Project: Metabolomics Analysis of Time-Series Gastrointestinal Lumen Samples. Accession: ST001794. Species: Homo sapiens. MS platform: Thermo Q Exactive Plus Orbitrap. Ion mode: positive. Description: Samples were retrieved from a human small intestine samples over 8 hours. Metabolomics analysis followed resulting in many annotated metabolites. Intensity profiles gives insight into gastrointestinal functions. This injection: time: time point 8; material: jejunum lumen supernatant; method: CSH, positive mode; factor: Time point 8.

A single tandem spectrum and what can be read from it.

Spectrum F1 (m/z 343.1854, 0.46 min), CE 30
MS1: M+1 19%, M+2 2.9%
+++ (30-100%): 343.1850 [precursor],268.1530 [C12H23NNaO4+] | ++ (5-30%): 311.1592 [C13H24N2NaO5+]
Annotation: Tentative composition C14H28N2NaO6+. (p = 0.77)
